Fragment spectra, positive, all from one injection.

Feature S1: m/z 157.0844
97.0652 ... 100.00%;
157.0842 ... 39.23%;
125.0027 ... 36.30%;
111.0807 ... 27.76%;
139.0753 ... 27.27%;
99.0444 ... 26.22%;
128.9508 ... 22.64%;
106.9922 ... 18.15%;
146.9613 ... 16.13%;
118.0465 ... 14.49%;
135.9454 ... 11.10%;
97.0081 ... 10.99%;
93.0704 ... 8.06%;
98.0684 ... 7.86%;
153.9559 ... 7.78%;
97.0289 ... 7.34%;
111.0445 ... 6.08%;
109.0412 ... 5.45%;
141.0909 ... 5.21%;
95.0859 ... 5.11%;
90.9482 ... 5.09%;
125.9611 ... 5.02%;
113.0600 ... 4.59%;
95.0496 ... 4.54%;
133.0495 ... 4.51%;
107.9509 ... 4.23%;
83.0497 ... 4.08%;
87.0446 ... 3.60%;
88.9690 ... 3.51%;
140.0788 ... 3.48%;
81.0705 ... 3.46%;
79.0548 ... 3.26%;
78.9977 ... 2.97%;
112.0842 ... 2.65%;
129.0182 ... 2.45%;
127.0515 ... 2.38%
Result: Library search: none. No confident formula. Fragments with one fitting formula: 111.0807 C7H11O+, 111.0445 C6H7O2+, 99.0444 C5H7O2+, 97.0652 C6H9O+, 97.0289 C5H5O2+, 95.0859 C7H11+. Retention time: 0.9 min.

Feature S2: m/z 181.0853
113.9639 ... 100.00%;
99.0445 ... 57.28% = C5H7O2+ (C5H6O lost);
181.0852 ... 56.35% = precursor;
95.0496 ... 53.52% = C6H7O+ (C4H6O2 lost);
135.0805 ... 50.83%;
163.0753 ... 50.54% = C10H11O2+ (H2O lost);
123.0442 ... 47.75% = C7H7O2+ (C3H6O lost);
131.9742 ... 44.51%;
159.9691 ... 26.20%;
121.0649 ... 24.88% = C8H9O+ (C2H4O2 lost);
139.0754 ... 22.08% = C8H11O2+ (C2H2O lost);
93.0704 ... 20.64% = C7H9+ (C3H4O3 lost);
141.9585 ... 19.29%;
123.0805 ... 18.29%;
109.0651 ... 17.15% = C7H9O+ (C3H4O2 lost);
97.0652 ... 16.76% = C6H9O+ (C4H4O2 lost);
165.0911 ... 14.06%;
107.0859 ... 13.92% = C8H11+ (C2H2O3 lost);
137.0599 ... 12.78% = C8H9O2+ (C2H4O lost);
95.0861 ... 12.07% = C7H11+ (C3H2O3 lost);
125.0598 ... 11.80% = C7H9O2+ (C3H4O lost);
111.0808 ... 11.56% = C7H11O+ (C3H2O2 lost);
111.0442 ... 10.21% = C6H7O2+ (C4H6O lost);
81.0705 ... 9.80% = C6H9+;
137.0960 ... 7.94% = C9H13O+ (CO2 lost);
117.0702 ... 7.82% = C9H9+ (CH2O2 + H2O lost);
79.0548 ... 7.75% = C6H7+;
90.9481 ... 7.68%;
155.0704 ... 7.26% = C8H11O3+ (C2H2 lost);
119.0856 ... 7.17% = C9H11+ (CH2O3 lost);
85.0290 ... 7.08% = C4H5O2+ (C6H8O lost);
83.0497 ... 6.64% = C5H7O+ (C5H6O2 lost);
91.0548 ... 6.05% = C7H7+ (C3H6O3 lost);
164.0797 ... 6.02%;
111.9686 ... 5.71%;
107.0495 ... 5.17% = C7H7O+ (C3H6O2 lost)
Result: Ion formula probably C10H13O3+. Retention time: 0.8 min.

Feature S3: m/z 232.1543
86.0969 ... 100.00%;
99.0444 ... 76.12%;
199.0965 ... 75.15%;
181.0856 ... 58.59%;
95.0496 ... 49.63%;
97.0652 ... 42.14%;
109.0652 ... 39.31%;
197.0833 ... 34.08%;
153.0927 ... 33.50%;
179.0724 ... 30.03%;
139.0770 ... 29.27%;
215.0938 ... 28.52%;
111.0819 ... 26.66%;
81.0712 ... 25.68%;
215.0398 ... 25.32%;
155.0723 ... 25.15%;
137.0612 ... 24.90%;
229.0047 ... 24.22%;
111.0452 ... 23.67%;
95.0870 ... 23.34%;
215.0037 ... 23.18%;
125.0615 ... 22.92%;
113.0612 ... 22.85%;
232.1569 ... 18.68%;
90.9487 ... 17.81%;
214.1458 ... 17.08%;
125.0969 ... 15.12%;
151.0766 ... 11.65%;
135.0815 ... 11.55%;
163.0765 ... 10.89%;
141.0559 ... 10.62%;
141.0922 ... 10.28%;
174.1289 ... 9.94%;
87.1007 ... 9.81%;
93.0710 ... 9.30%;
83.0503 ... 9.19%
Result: Composition C11H22NO4+; not identified further. Retention time: 0.9 min.

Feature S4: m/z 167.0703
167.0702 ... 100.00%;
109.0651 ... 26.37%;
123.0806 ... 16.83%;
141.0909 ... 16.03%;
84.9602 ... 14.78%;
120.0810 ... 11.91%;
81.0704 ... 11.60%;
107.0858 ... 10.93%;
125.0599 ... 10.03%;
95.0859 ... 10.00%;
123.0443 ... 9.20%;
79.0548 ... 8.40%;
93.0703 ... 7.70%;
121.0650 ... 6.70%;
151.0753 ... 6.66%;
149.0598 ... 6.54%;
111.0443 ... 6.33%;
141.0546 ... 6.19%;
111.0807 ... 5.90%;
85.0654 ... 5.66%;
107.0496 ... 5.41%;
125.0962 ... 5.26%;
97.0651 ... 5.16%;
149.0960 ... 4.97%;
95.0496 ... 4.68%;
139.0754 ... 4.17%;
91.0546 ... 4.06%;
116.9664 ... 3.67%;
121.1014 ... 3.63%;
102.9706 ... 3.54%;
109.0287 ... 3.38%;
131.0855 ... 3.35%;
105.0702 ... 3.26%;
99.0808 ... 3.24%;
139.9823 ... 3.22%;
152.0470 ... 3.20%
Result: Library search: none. No confident formula. Precursor loses C2H2O to 125.0599, CH2O2 to 121.0650, C2H2O3 to 93.0703, C3H2O3 to 81.0704. Fragments with one fitting formula: 141.0546 C7H9O3+, 125.0599 C7H9O2+, 123.0443 C7H7O2+, 121.0650 C8H9O+, 111.0807 C7H11O+, 111.0443 C6H7O2+, 109.0651 C7H9O+, 109.0287 C6H5O2+, 107.0858 C8H11+, 107.0496 C7H7O+, 105.0702 C8H9+, 97.0651 C6H9O+, 95.0859 C7H11+, 95.0496 C6H7O+, 93.0703 C7H9+, 91.0546 C7H7+, 85.0654 C5H9O+, 81.0704 C6H9+, 79.0548 C6H7+. Possible markers: 91.0546 (benzyl or tropylium). Retention time: 0.9 min.

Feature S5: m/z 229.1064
167.0702 ... 100.00% = C9H11O3+ (C2H6O2 lost);
168.0736 ... 13.02%;
130.1227 ... 8.80%;
169.0861 ... 7.37% = C9H13O3+ (C2H4O2 lost);
229.1051 ... 4.55% = precursor;
86.0970 ... 4.28%;
90.0919 ... 4.21%;
193.0859 ... 3.47%;
181.0858 ... 3.23%;
151.0756 ... 3.23%;
149.0600 ... 3.20%;
116.0707 ... 2.86%;
123.0806 ... 2.62%;
99.0444 ... 2.18%;
97.0653 ... 2.17%;
109.0651 ... 2.16%;
81.0705 ... 2.15%;
183.1011 ... 2.03%;
85.0654 ... 1.97%;
123.0442 ... 1.94%;
111.0442 ... 1.92%;
121.0651 ... 1.77%;
95.0860 ... 1.77%;
211.0960 ... 1.74%;
125.0602 ... 1.67%;
93.0703 ... 1.65%;
95.0498 ... 1.65%;
189.0432 ... 1.57%;
107.0491 ... 1.41%;
141.0907 ... 1.40%;
133.0649 ... 1.39%;
165.0913 ... 1.38%;
107.0856 ... 1.30%;
83.0495 ... 1.14%;
149.0962 ... 1.06%
Result: Likely formula C11H16O5 ([M+H]+, ion C11H17O5+). Retention time: 0.9 min.

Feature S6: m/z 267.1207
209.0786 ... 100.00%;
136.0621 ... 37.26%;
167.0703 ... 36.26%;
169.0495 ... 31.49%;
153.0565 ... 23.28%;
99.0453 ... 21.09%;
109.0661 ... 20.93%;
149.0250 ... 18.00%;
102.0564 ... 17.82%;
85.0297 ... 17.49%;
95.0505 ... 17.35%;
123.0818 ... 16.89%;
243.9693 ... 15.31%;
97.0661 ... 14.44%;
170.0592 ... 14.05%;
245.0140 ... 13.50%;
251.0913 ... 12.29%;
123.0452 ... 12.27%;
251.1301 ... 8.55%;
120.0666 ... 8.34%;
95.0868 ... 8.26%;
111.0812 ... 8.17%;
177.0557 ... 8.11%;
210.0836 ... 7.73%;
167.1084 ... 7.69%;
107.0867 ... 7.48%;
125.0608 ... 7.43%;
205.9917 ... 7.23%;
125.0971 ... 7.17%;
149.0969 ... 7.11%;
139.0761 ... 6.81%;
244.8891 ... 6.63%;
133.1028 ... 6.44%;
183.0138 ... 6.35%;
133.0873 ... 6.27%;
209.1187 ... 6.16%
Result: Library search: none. No confident formula. Fragments with one fitting formula: 139.0761 C8H11O2+, 111.0812 C7H11O+. Retention time: 0.8 min.

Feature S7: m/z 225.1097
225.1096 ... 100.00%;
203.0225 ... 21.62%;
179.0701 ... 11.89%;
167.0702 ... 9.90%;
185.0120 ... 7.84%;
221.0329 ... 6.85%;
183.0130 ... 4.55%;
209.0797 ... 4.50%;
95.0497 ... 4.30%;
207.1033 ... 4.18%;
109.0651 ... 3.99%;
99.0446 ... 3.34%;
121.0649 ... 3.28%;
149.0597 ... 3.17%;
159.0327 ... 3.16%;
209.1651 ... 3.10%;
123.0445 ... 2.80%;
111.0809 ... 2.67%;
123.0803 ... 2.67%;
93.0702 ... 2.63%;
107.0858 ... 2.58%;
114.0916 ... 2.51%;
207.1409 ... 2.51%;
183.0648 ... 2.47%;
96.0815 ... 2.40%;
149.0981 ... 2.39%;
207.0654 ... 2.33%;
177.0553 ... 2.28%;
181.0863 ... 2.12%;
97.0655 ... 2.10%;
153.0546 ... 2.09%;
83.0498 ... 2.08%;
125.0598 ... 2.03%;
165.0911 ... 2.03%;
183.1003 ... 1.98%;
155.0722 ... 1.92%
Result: Likely formula C10H18O4 ([M+Na]+, ion C10H18NaO4+). Retention time: 0.9 min.

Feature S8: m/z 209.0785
167.0702 ... 100.00% = C9H11O3+ (H3NaO lost);
209.0784 ... 41.33% = precursor;
149.0597 ... 23.43% = C9H9O2+ (H5NaO2 lost);
181.0857 ... 9.63%;
105.0339 ... 8.67% = C7H5O+;
187.0277 ... 4.67%;
109.0651 ... 4.54% = C7H9O+;
121.0650 ... 4.51% = C8H9O+ (CH5NaO3 lost);
193.0853 ... 4.33%;
122.0966 ... 4.28%;
99.0444 ... 4.26% = C5H7O2+;
87.0446 ... 4.08% = C4H7O2+;
95.0495 ... 3.99%;
93.0704 ... 3.82%;
151.0751 ... 3.58%;
151.0390 ... 3.56%;
123.0807 ... 3.43%;
149.0960 ... 3.30%;
125.0598 ... 2.70%;
177.0551 ... 2.49%;
105.0702 ... 2.47%;
135.0807 ... 2.42%;
123.0445 ... 2.41%;
133.1008 ... 2.33%;
107.0859 ... 2.28%;
95.0857 ... 2.16%;
137.0600 ... 2.11%;
205.0384 ... 2.11%;
163.0755 ... 1.94%;
165.0906 ... 1.90%;
81.0705 ... 1.88%;
153.0911 ... 1.87%;
107.0496 ... 1.87%;
191.0698 ... 1.86%;
205.0560 ... 1.66%;
91.0547 ... 1.65%
Result: Ion formula probably C9H14NaO4+. A better scan would help confirm this. Retention time: 0.9 min.

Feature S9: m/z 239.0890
239.0887 ... 100.00% = precursor;
89.0602 ... 67.72% = C4H9O2+;
133.0859 ... 28.37% = C6H13O3+;
163.0754 ... 15.14% = C10H11O2+ (H5NaO3 lost);
157.0497 ... 12.13% = C7H9O4+ (C3H7NaO lost);
99.0445 ... 10.11% = C5H7O2+;
195.1253 ... 9.79%;
105.0341 ... 9.44% = C7H5O+;
221.0789 ... 9.29% = C10H14NaO4+ (H2O lost);
223.0941 ... 8.75%;
95.0497 ... 8.26% = C6H7O+;
167.0704 ... 7.59% = C9H11O3+ (CH5NaO2 lost);
199.0634 ... 6.12%;
111.0808 ... 5.89% = C7H11O+;
183.0630 ... 5.87% = C7H12NaO4+ (C3H4O lost);
217.0746 ... 5.79%;
109.0651 ... 5.59% = C7H9O+;
123.0806 ... 5.55%;
135.0801 ... 5.54%;
111.0454 ... 4.95%;
95.0868 ... 4.68%;
107.0869 ... 4.37%;
218.0014 ... 4.17%;
93.0712 ... 4.05%;
221.1195 ... 3.98%;
181.0884 ... 3.96%;
137.0610 ... 3.96%;
200.0705 ... 3.90%;
209.0813 ... 3.84%;
173.0124 ... 3.80%;
90.0643 ... 3.77%;
83.0503 ... 3.67%;
217.0192 ... 3.52%;
97.0660 ... 3.51%;
179.1089 ... 3.51%;
155.0014 ... 3.42%
Result: Likely formula C10H16O5 ([M+Na]+, ion C10H16NaO5+). A better scan would help confirm this. Retention time: 0.9 min.

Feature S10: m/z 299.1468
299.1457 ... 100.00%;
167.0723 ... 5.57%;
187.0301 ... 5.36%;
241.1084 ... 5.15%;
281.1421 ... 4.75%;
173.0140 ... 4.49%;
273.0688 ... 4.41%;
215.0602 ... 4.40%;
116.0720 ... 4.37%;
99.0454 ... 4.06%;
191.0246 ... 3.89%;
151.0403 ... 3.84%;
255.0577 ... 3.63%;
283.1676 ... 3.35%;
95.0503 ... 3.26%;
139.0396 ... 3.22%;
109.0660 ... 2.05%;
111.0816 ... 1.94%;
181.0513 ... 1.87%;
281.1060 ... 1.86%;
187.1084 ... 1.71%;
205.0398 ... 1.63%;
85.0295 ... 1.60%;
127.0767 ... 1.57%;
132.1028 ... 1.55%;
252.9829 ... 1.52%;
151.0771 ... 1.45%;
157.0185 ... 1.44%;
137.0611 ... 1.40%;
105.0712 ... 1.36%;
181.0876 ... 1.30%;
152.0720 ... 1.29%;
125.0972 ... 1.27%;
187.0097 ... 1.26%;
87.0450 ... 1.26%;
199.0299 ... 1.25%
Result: Ion formula probably C13H24NaO6+. A better scan would help confirm this. Retention time: 0.8 min.

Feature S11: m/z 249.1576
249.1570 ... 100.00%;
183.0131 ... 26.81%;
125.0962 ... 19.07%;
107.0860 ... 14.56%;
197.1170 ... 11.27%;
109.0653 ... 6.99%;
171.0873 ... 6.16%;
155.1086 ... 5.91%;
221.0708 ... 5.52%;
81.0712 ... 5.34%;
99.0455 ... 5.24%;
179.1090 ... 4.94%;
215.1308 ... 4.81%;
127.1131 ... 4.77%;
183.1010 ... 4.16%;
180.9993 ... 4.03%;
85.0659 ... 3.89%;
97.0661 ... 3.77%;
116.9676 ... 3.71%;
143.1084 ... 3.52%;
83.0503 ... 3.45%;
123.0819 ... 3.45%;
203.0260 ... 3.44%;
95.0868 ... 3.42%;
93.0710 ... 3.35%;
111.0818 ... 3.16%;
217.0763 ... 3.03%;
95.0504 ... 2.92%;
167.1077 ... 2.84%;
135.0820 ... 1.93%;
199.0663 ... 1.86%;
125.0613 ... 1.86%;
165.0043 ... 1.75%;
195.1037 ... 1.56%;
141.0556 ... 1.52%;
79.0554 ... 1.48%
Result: Composition C12H22N2NaO2+; not identified further. A better scan would help confirm this. Retention time: 0.9 min.

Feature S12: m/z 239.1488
89.0602 ... 100.00% = C4H9O2+;
133.0860 ... 45.04% = C6H13O3+;
239.1472 ... 8.67% = precursor;
217.0747 ... 6.56%;
90.0636 ... 5.77%;
199.0642 ... 5.66%;
163.0755 ... 5.62%;
95.0497 ... 5.56% = C6H7O+;
223.0946 ... 5.18%;
195.1225 ... 5.07% = C8H19O5+ (C2H4O lost);
105.0339 ... 4.98% = C7H5O+;
99.0445 ... 4.25% = C5H7O2+;
223.0435 ... 4.16%;
177.1125 ... 3.84%;
111.0809 ... 3.71%;
123.0804 ... 3.54%;
183.0629 ... 2.96%;
135.0805 ... 2.93%;
134.0890 ... 2.92%;
151.0959 ... 2.83%;
107.0708 ... 2.80%;
109.0653 ... 2.66%;
209.0784 ... 2.65%;
95.0857 ... 2.63%;
223.1325 ... 2.43%;
125.0962 ... 2.42%;
157.0496 ... 2.37%;
97.0652 ... 2.26%;
179.1064 ... 2.23%;
167.0705 ... 2.22%;
83.0497 ... 2.21%;
105.0702 ... 2.16%;
181.0860 ... 2.12%;
107.0858 ... 2.11%;
165.0906 ... 2.11%;
181.0496 ... 2.02%
Result: Tentatively pentaethylene glycol, OCCOCCOCCOCCOCCO (C10H22O6, [M+H]+). Retention time: 0.9 min.
Ranked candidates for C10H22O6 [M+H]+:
  pentaethylene glycol, OCCOCCOCCOCCOCCO: 0.52
  something else: 0.48

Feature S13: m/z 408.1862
167.0702 ... 100.00% = C9H11O3+;
211.0964 ... 15.03% = C11H15O4+;
168.0736 ... 11.91%;
229.1069 ... 9.78% = C11H17O5+;
193.0859 ... 5.13% = C11H13O3+;
181.0886 ... 2.46%;
212.0996 ... 2.16%;
85.0289 ... 1.92%;
230.1100 ... 1.63%;
149.0595 ... 1.25%
Result: Tentatively COc1cc(CC(O)CO)cc(OC)c1OC1OC(CO)C(O)C(O)C1O or a related isomer (C17H26O10, [M+NH4]+). Retention time: 0.9 min.
Ranked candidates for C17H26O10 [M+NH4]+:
  COc1cc(CC(O)CO)cc(OC)c1OC1OC(CO)C(O)C(O)C1O: 0.53
  Todatriol glucoside, COc1cc(CC(O)COC2OC(CO)C(O)C(O)C2O)cc(O)c1OC: 0.10
  COc1cc(CC(O)COC2OC(CO)C(O)C(O)C2O)cc(OC)c1O: 0.06
  something else: 0.31

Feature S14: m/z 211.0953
167.0702 ... 100.00% = C9H11O3+ (C2H4O lost);
211.0942 ... 27.10% = precursor;
149.0597 ... 23.08% = C9H9O2+ (C2H6O2 lost);
168.0737 ... 13.44%;
105.0338 ... 10.07% = C7H5O+;
125.0598 ... 6.99% = C7H9O2+ (C4H6O2 lost);
151.0390 ... 6.82% = C8H7O3+ (C3H8O lost);
181.0857 ... 6.03% = C10H13O3+ (CH2O lost);
95.0496 ... 4.28% = C6H7O+;
193.0850 ... 3.88%;
121.0650 ... 3.85%;
123.0443 ... 3.80%;
189.0435 ... 3.73%;
109.0652 ... 3.53%;
99.0444 ... 3.40%;
93.0704 ... 3.21%;
153.0547 ... 2.81%;
165.0547 ... 2.73%;
137.0598 ... 2.71%;
95.0859 ... 2.71%;
107.0495 ... 2.71%;
150.0630 ... 2.52%;
81.0704 ... 2.46%;
123.0806 ... 2.44%;
153.0907 ... 2.38%;
195.0632 ... 2.15%;
135.0806 ... 2.06%;
151.0751 ... 2.04%;
135.0440 ... 2.00%;
111.0444 ... 1.90%;
195.1016 ... 1.88%;
168.9976 ... 1.81%;
105.0701 ... 1.81%;
187.0273 ... 1.80%;
79.0547 ... 1.78%;
97.0651 ... 1.78%
Result: Ion formula probably C11H15O4+. A better scan would help confirm this. Retention time: 0.8 min.

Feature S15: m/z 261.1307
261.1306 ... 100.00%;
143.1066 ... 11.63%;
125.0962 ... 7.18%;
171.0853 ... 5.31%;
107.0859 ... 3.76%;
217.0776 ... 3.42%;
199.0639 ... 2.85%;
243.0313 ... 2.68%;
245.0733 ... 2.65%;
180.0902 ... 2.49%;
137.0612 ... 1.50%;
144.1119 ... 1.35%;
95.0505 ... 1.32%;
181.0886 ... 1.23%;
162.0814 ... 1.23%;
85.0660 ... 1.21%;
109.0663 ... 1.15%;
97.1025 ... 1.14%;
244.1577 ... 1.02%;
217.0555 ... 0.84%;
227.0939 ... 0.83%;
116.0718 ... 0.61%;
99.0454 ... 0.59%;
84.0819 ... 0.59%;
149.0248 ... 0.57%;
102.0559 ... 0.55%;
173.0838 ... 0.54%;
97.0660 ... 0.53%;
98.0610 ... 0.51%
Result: Composition C10H22NaO6+; not identified further. This ion alone may not settle the call. Retention time: 0.9 min.

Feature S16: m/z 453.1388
139.0389 ... 100.00% = C7H7O3+;
123.0442 ... 46.63% = C7H7O2+;
291.0861 ... 28.47% = C15H15O6+;
165.0545 ... 21.25% = C9H9O3+;
147.0440 ... 15.30% = C9H7O2+;
140.0422 ... 9.25%;
207.0652 ... 7.19% = C11H11O4+;
292.0898 ... 6.41%;
151.0390 ... 3.74%;
124.0490 ... 3.52%;
273.0758 ... 3.21%;
166.0581 ... 2.61%;
169.0515 ... 2.40%;
85.0296 ... 2.34%;
163.0412 ... 1.99%;
181.0515 ... 1.86%;
119.0505 ... 1.83%;
161.0617 ... 1.80%;
153.0556 ... 1.31%
Result: Tentatively Catechin 7-O-glucopyranoside, OCC1OC(Oc2cc(O)c3c(c2)OC(c2ccc(O)c(O)c2)C(O)C3)C(O)C(O)C1O or a related isomer (C21H24O11, [M+H]+). Retention time: 0.9 min.
Ranked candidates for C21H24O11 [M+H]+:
  Catechin 7-O-glucopyranoside, OCC1OC(Oc2cc(O)c3c(c2)OC(c2ccc(O)c(O)c2)C(O)C3)C(O)C(O)C1O: 0.50
  Catechin-5-O-glucoside, OCC1OC(Oc2cc(O)cc3c2CC(O)C(c2ccc(O)c(O)c2)O3)C(O)C(O)C1O: 0.17
  Catechin 4'-O-glucopyranoside, OCC1OC(Oc2ccc(C3Oc4cc(O)cc(O)c4CC3O)cc2O)C(O)C(O)C1O: 0.07
  Catechin 3'-glucoside, OCC1OC(Oc2cc(C3Oc4cc(O)cc(O)c4CC3O)ccc2O)C(O)C(O)C1O: 0.05
  something else: 0.21

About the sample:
Listed for the study as a whole: Homo sapiens, environmental samples
Instrument: Orbitrap (Q-Exactive)
Preparation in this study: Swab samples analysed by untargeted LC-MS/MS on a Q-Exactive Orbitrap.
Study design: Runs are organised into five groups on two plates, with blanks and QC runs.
Material: swab
Repository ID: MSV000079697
